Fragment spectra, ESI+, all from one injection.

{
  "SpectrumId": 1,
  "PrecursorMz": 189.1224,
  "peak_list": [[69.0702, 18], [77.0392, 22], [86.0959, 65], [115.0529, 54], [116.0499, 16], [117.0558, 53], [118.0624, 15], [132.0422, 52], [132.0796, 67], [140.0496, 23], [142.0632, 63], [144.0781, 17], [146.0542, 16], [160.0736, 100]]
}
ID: Ion formula probably C8H17N2O3+. RT = 2.2 min

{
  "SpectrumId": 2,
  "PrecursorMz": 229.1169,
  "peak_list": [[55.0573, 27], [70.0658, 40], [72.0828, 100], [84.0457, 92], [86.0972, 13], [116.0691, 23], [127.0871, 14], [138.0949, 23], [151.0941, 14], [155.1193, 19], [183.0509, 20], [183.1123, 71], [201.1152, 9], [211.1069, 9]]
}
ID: Ion formula probably C10H17N2O4+. This ion alone may not settle the call. RT = 2.2 min

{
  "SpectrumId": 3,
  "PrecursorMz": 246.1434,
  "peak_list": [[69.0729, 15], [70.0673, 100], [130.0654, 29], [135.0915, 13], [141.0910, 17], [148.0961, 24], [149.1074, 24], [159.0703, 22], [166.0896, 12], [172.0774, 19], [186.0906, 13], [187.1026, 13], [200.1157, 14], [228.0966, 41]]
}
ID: Ion formula C10H20N3O4+; adduct and structure open. A better scan would help confirm this. RT = 2.2 min

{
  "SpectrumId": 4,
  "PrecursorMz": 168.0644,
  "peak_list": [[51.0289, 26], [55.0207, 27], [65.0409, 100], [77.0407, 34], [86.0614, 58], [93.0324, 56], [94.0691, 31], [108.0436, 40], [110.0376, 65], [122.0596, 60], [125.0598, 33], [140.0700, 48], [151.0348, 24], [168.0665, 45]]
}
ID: Ion formula probably C8H10NO3+. This ion alone may not settle the call. RT = 2.3 min

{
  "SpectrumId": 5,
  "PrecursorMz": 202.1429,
  "peak_list": [[70.0678, 26], [72.0834, 5], [82.0667, 10], [84.0453, 21, "C4H6NO+"], [86.0983, 5], [96.0805, 6, "C6H10N+"], [100.0752, 15, "C5H10NO+"], [126.0937, 6], [128.1419, 6], [138.1281, 9, "C9H16N+ loss of CH2O2 + H2O"], [156.0885, 6], [156.1031, 5, "C8H14NO2+ loss of C2H6O"], [156.1387, 100, "C9H18NO+ loss of CH2O2"], [202.1437, 7, "precursor"]]
}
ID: Ion formula probably C10H20NO3+. The call may need more than this one scan. RT = 2.2 min.
Possible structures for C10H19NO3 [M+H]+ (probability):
CC(=O)C(C)NC(CC(C)C)C(=O)O (in silico): 0.12
4-methyl-2-(2-oxobutylamino)pentanoic acid, CCC(=O)CNC(CC(C)C)C(=O)O: 0.05
none of these: 0.83

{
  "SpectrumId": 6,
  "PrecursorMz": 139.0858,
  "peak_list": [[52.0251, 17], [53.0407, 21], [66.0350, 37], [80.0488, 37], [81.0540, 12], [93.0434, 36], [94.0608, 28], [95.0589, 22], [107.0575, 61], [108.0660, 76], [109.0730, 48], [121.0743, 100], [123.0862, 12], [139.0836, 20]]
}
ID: Likely formula C7H10N2O ([M+H]+, ion C7H11N2O+). RT = 2.3 min

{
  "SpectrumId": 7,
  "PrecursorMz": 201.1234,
  "peak_list": [[60.0464, 52], [69.0714, 22], [72.0448, 10, "C3H6NO+"], [85.0412, 23], [86.0970, 100, "C5H12N+"], [113.0360, 12], [114.0921, 12, "C6H12NO+ loss of C3H5NO2"], [126.0932, 15], [128.1075, 29, "C7H14NO+ loss of C2H3NO2"], [141.1039, 9], [153.1025, 22, "C8H13N2O+ loss of CH4O2"], [156.1001, 8], [173.1288, 27, "C8H17N2O2+ loss of CO"], [201.1243, 22, "precursor"]]
}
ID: Likely formula C9H16N2O3 ([M+H]+, ion C9H17N2O3+). RT = 2.3 min.
Possible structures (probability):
CC(C)CC1N=C(O)C(CO)N=C1O as [M+H]+: 0.30
Cyclo-(Ile-Ser), CCC(C)C1NC(=O)C(CO)NC1=O as [M+H]+: 0.14
Serylleucine, CC(C)CC(NC(=O)C(N)CO)C(=O)O as [M+H-H2O]+: 0.05
none of these: 0.51

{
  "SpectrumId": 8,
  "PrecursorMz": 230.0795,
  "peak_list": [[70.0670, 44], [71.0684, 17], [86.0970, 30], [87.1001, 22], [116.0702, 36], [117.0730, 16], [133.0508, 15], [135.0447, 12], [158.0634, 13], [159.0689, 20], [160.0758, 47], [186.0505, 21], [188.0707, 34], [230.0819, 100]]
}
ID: Ion formula probably C13H12NO3+. RT = 2.3 min

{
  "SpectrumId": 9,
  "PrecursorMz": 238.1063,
  "peak_list": [[77.0403, 8], [79.0559, 9], [91.0553, 12, "C7H7+"], [103.0550, 17, "C8H7+"], [105.0702, 19, "C8H9+"], [115.0563, 6], [117.0571, 19, "C8H7N+•"], [130.0654, 39, "C9H8N+"], [132.0813, 100, "C9H10N+"], [174.0928, 11], [176.1046, 6], [178.0830, 7], [192.1018, 34, "C11H14NO2+ loss of CH2O2"], [238.1069, 16, "precursor"]]
}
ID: Tentatively 2-[(2-methoxyacetyl)amino]-3-phenylpropanoic acid, COCC(=O)NC(Cc1ccccc1)C(=O)O or a related isomer (C12H15NO4, [M+H]+). Class: Carboxylic acids and derivatives. RT = 2.2 min.
Possible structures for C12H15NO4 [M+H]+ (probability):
2-[(2-methoxyacetyl)amino]-3-phenylpropanoic acid, COCC(=O)NC(Cc1ccccc1)C(=O)O: 0.34
N-lactoyl-phenylalanine, CC(O)C(=O)NC(Cc1ccccc1)C(=O)O: 0.05
none of these: 0.61

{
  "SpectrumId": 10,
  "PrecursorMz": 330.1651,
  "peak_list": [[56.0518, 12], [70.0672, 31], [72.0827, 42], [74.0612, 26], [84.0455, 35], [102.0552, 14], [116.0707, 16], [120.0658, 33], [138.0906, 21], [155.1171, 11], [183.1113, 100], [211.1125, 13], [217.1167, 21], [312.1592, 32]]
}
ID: Ion formula C14H24N3O6+; adduct and structure open. A better scan would help confirm this. RT = 2.3 min

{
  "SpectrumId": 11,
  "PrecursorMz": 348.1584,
  "peak_list": [[70.0664, 100], [86.0963, 33, "C5H12N+"], [118.0485, 16], [132.0648, 26, "C5H10NO3+"], [150.0553, 20, "C8H8NO2+"], [171.1118, 40, "C8H15N2O2+"], [173.1271, 26], [190.0500, 20, "C10H8NO3+"], [198.0872, 20, "C8H12N3O3+"], [199.1073, 22, "C9H15N2O3+"], [201.1182, 26], [231.1319, 17], [251.1030, 38, "C12H15N2O4+ loss of C2H11NOS"], [330.1184, 35]]
}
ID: Likely formula C14H25N3O5S ([M+H]+, ion C14H26N3O5S+). A better scan would help confirm this. RT = 2.2 min

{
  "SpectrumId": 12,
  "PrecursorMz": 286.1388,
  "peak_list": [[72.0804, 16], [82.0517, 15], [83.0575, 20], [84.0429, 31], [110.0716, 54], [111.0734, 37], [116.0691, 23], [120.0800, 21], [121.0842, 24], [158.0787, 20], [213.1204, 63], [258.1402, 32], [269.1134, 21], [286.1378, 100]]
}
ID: Ion formula C12H20N3O5+; adduct and structure open. A better scan would help confirm this. RT = 2.3 min

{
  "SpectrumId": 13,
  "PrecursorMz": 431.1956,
  "peak_list": [[96.0441, 12, "C5H6NO+"], [121.0640, 51, "C8H9O+"], [216.1011, 100, "C13H14NO2+"]]
}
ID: Ion formula probably C26H27N2O4+. RT = 2.3 min

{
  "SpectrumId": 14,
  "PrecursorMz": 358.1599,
  "peak_list": [[70.0678, 14], [72.0831, 47], [84.0456, 76], [86.0981, 29], [87.1007, 11], [102.0559, 22, "C4H8NO2+"], [130.0504, 30, "C5H8NO3+"], [138.0913, 18, "C8H12NO+"], [148.0605, 58, "C5H10NO4+"], [155.1151, 9], [183.1124, 100, "C9H15N2O2+"], [211.1092, 10, "C10H15N2O3+"], [243.1564, 13], [245.1140, 20, "C10H17N2O5+"]]
}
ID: Likely formula C15H23N3O7 ([M+H]+, ion C15H24N3O7+). RT = 2.3 min

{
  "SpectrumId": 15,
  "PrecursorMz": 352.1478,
  "peak_list": [[70.0658, 13, "C4H8N+"], [72.0814, 16, "C4H10N+"], [81.0360, 10], [103.0524, 15], [110.0699, 13, "C3H9N3Na+"], [120.0804, 100, "C8H10N+"], [130.0516, 12, "C8H6N2+•"], [148.0648, 12], [171.1478, 10], [177.1017, 10, "C10H13N2O+"], [178.0867, 19, "C10H12NO2+"], [205.0849, 22], [292.1366, 9], [334.1429, 18]]
}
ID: Likely formula C14H23N3O6 ([M+Na]+, ion C14H23N3NaO6+). This ion alone may not settle the call. RT = 2.3 min

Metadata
Source given for the study: vinegar
Instrument: Agilent 5977B,  TripleTOF5600
This injection: material: commercial vinegar
Data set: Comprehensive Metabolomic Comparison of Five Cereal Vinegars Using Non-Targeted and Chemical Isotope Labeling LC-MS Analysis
Tags: GC-MS, LC-MS
